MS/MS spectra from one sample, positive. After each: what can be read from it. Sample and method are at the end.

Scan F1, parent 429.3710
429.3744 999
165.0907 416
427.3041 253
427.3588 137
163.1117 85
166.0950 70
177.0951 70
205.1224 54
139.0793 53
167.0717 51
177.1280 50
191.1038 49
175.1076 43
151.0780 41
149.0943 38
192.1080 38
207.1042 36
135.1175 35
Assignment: The ion is C29H49O2+. This scan alone may not settle the call. Retention 9.2 min.

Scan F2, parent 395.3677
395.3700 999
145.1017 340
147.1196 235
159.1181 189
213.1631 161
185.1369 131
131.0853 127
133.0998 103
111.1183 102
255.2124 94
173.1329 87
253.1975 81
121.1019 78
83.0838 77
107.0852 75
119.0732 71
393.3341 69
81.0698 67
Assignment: Low-mass fragments fit 173.1329 C13H17+, 145.1017 C11H13+, 131.0853 C10H11+, 121.1019 C9H13+, 107.0852 C8H11+, 81.0698 C6H9+. No formula scored well. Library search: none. Retention 9.3 min.

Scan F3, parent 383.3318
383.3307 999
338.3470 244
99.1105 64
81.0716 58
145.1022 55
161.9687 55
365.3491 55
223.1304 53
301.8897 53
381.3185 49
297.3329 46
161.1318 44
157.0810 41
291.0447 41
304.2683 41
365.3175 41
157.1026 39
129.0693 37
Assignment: Ion formula probably C27H43O+. This scan alone may not settle the call. Retention 9.3 min.

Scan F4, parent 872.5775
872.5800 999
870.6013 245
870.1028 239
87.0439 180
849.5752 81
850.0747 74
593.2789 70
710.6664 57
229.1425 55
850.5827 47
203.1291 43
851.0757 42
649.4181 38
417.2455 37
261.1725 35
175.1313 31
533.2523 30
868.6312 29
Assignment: Low-mass fragments fit 87.0439 C4H7O2+. No formula scored well. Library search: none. Retention 9.3 min.

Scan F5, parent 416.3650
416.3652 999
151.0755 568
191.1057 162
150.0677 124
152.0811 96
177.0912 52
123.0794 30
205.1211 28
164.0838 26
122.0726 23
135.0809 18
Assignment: Tentative formulas, best first: C24H51NO2P+ (score 0.14, explains 69%). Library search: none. Retention 9.4 min.

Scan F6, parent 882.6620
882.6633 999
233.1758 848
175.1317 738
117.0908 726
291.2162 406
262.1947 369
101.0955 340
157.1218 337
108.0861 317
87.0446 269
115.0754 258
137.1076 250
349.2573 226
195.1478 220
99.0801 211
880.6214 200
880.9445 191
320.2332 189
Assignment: Low-mass fragments fit 137.1076 C8H13N2+, 115.0754 C6H11O2+, 87.0446 C4H7O2+. No formula scored well. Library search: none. Retention 9.4 min.

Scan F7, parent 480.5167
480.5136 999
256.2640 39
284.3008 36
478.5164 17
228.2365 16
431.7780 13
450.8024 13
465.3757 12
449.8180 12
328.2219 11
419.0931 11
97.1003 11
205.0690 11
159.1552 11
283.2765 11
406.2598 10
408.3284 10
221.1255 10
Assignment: Ion formula probably C32H66NO+. This scan alone may not settle the call. Retention 9.4 min.

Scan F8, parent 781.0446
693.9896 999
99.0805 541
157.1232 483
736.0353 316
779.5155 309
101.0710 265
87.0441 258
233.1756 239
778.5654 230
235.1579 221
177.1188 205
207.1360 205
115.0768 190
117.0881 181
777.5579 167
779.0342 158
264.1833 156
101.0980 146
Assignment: Low-mass fragments fit 101.0710 C4H9N2O+, 99.0805 C6H11O+, 87.0441 C4H7O2+. No formula scored well. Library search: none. Retention 9.4 min.

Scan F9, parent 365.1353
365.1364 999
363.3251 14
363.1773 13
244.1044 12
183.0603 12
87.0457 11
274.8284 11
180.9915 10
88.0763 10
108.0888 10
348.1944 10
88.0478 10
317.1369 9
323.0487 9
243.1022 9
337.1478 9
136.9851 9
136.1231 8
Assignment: Ion formula probably C20H22NaO5+. This scan alone may not settle the call. Retention 9.4 min.

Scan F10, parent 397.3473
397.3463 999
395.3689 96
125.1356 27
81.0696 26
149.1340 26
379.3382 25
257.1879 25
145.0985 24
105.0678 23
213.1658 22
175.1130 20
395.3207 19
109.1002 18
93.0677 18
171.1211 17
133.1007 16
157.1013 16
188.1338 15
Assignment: Ion formula probably C28H45O+. This scan alone may not settle the call. Retention 9.5 min.

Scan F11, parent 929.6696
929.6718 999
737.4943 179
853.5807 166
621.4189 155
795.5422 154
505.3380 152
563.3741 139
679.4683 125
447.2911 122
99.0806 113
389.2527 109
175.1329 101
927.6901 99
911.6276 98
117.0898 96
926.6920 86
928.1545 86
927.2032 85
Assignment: Low-mass fragments fit 99.0806 C6H11O+. No formula scored well. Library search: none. Retention 9.5 min.

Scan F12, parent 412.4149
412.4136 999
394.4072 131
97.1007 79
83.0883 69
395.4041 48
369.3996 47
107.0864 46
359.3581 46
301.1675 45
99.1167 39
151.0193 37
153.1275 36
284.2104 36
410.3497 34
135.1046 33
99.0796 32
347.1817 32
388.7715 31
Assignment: Ion formula probably C26H54NO2+. Retention 9.5 min.

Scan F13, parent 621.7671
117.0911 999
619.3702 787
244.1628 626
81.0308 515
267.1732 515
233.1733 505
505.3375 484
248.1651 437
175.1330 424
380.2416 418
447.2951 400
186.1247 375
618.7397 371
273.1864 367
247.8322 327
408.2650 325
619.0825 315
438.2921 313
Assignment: Low-mass fragments fit 117.0911 C6H13O2+. No formula scored well. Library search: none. Retention 9.5 min.

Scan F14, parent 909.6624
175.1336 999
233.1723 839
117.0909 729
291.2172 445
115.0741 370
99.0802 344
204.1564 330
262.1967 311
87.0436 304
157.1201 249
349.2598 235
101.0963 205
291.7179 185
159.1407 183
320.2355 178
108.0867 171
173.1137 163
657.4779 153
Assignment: Low-mass fragments fit 101.0963 C6H13O+, 87.0436 C4H7O2+. No formula scored well. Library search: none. Retention 9.6 min.

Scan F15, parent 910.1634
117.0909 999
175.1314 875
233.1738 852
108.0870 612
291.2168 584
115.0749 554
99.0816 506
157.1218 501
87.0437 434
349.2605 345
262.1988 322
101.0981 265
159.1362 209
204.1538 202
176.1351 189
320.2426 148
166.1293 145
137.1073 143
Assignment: Low-mass fragments fit 137.1073 C8H13N2+, 87.0437 C4H7O2+. No formula scored well. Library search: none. Retention 9.6 min.

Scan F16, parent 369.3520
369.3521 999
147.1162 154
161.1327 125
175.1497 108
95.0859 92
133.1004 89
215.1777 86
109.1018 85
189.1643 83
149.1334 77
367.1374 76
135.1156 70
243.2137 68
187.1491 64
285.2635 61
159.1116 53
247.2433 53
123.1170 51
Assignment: The ion is C27H45+. Retention 9.6 min.

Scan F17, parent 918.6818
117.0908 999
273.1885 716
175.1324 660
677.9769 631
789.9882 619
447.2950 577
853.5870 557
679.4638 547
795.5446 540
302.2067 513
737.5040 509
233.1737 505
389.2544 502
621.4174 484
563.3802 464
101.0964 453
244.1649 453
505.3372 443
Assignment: Low-mass fragments fit 101.0964 C6H13O+. No formula scored well. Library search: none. Retention 9.6 min.

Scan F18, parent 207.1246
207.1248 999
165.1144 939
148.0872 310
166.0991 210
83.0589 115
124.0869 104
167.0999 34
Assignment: Likely formula C10H14N4O ([M+H]+, ion C10H15N4O+). Retention 9.6 min.

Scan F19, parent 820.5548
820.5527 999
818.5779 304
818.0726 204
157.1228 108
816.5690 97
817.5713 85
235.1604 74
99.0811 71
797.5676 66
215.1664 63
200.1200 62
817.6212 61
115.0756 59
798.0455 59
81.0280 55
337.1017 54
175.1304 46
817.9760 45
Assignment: Low-mass fragments fit 157.1228 C9H17O2+, 115.0756 C6H11O2+, 99.0811 C6H11O+. No formula scored well. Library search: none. Retention 9.6 min.

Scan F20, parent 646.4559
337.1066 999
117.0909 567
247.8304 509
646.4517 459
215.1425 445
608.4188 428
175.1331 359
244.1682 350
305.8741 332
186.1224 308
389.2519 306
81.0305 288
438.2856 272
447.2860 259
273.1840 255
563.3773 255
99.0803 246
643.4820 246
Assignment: No formula scored well. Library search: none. Retention 9.7 min.

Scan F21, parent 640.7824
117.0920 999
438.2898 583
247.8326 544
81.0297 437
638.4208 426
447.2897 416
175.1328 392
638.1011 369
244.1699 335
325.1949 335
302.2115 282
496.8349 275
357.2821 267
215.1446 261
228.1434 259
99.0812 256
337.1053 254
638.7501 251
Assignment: Low-mass fragments fit 99.0812 C6H11O+. No formula scored well. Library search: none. Retention 9.7 min.

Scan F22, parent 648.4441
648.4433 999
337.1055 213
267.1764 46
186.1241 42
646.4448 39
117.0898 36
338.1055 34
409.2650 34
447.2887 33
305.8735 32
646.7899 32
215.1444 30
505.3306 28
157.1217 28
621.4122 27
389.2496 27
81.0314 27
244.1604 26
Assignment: No formula scored well. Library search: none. Retention 9.7 min.

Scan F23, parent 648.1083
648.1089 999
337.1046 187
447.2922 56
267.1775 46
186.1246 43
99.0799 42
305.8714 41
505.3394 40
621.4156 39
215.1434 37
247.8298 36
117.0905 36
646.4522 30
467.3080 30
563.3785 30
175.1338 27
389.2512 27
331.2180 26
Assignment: No formula scored well. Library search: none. Retention 9.7 min.

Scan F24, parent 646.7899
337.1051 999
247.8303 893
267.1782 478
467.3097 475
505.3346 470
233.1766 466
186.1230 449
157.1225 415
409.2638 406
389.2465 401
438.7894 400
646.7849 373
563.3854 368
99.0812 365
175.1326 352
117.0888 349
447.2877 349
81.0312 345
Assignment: Low-mass fragments fit 157.1225 C9H17O2+, 99.0812 C6H11O+. No formula scored well. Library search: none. Retention 9.7 min.

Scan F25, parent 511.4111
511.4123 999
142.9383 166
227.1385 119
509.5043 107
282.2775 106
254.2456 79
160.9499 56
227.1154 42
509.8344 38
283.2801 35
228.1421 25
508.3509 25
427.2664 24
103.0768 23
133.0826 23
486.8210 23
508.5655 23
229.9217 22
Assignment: No formula scored well. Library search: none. Retention 9.8 min.

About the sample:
Organism: Homo sapiens
Instrument: maXis
Material: feces
Project: Danone fermentation study
MassIVE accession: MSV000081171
